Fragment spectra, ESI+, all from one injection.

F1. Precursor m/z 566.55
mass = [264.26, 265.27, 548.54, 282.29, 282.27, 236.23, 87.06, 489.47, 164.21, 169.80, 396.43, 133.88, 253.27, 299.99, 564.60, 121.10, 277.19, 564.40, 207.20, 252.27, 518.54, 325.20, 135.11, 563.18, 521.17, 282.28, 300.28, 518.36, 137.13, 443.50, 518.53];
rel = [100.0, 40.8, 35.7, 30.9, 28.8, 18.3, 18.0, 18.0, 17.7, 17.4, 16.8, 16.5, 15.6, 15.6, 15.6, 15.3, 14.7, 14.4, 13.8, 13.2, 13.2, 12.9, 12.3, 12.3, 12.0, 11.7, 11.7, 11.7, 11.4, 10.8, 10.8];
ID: Tentative composition C36H72NO3+. Elutes at 12.3 min.

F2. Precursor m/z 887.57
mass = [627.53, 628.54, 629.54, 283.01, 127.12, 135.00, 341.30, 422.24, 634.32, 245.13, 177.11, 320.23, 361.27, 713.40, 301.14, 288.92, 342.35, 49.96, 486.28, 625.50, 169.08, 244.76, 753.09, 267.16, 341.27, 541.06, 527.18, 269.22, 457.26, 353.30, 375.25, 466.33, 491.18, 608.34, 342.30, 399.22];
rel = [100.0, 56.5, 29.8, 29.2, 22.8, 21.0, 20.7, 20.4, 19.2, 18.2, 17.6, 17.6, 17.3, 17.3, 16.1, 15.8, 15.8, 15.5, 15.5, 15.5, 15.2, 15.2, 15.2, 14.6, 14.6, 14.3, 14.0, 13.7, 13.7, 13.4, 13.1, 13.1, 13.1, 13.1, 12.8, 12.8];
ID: Tentative composition C47H84O13P+. Elutes at 6.6 min.

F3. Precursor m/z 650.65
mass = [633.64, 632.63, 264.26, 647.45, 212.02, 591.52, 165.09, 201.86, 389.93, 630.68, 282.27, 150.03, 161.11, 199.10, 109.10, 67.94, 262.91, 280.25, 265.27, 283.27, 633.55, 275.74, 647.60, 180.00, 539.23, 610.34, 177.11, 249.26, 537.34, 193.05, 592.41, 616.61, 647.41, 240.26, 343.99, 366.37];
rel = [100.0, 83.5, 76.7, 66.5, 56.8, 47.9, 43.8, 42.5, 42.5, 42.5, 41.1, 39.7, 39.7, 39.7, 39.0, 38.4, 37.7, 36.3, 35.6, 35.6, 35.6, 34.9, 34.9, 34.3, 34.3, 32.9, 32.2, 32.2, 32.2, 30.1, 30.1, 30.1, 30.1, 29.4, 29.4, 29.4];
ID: Tentative composition C42H84NO3+. Elutes at 11.3 min.

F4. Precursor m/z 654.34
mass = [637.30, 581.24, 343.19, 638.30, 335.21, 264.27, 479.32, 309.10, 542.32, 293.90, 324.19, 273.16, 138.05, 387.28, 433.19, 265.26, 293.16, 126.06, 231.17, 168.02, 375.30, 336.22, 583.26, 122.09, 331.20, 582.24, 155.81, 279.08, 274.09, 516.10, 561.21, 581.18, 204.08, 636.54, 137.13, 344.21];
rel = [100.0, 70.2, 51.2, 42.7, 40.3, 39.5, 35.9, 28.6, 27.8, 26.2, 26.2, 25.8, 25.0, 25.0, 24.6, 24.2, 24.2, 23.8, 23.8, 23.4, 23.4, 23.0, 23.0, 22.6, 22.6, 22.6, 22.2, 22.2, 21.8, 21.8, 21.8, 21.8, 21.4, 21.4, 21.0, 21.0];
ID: Tentative composition C33H54NO8P2+. This spectrum alone may not be enough to confirm it. Elutes at 7.5 min.

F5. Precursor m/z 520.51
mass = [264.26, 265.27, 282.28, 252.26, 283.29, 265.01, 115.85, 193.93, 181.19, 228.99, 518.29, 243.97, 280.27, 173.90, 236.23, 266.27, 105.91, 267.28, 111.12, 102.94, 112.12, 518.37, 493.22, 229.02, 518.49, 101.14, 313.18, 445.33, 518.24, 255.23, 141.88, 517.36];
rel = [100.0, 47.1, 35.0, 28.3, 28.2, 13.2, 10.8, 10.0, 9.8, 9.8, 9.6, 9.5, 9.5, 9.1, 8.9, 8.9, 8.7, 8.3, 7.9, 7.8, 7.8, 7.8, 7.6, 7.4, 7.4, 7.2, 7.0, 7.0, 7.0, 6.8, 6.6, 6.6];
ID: Tentative composition C34H66NO2+. Elutes at 10.9 min.

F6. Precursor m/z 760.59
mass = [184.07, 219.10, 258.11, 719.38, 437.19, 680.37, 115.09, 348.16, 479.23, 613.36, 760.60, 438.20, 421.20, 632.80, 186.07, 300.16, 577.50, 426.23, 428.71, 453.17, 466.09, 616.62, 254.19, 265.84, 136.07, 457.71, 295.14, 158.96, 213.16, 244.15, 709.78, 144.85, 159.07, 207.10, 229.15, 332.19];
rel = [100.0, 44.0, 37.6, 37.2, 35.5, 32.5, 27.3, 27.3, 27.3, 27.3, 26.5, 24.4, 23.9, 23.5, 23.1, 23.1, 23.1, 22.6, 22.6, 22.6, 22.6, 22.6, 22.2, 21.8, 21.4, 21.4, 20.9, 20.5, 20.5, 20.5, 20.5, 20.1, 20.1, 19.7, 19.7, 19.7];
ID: Tentative composition C42H83NO8P+. Elutes at 4.5 min.

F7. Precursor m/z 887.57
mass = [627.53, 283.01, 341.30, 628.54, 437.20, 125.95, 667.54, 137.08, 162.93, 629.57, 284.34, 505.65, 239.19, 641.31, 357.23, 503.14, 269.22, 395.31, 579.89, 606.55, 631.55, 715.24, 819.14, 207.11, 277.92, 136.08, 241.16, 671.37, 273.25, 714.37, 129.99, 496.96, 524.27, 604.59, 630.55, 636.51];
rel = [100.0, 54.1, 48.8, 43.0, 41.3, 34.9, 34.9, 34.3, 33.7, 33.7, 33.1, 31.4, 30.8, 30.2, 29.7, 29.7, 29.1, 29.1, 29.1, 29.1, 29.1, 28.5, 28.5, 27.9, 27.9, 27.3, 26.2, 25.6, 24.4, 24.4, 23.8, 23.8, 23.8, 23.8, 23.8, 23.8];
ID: Tentatively the lipid PI 38:4 (C47H83O13P, [M+H]+). Elutes at 5.3 min.

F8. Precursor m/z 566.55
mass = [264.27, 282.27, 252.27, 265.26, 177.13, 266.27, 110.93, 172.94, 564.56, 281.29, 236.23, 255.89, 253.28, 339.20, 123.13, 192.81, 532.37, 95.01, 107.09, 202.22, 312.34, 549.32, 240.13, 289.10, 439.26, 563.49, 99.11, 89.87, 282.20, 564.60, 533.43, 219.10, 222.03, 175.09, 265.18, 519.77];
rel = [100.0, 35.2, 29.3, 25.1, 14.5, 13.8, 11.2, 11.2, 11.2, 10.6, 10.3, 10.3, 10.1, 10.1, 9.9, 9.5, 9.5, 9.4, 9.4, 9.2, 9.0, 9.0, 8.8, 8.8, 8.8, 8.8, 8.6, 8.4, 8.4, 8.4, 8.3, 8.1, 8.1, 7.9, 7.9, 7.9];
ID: Tentative composition C36H72NO3+. Elutes at 12.3 min.

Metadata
Organism or sample type: Homo sapiens
MS platform: maXis
Study design: Longitudinal sputum samples from a single cystic fibrosis patient over about four years, covering four pulmonary exacerbation events. The study asks whether lipids and other metabolites track exacerbation, treatment and stable states in this individual.
Run details: material: sputum; method: maXis qTOF, positive mode; clinical group: cystic fibrosis; extract: ethyl acetate then methanol
Project: 4y longitudinal
Keywords: cystic fibrosis, sputum
Repository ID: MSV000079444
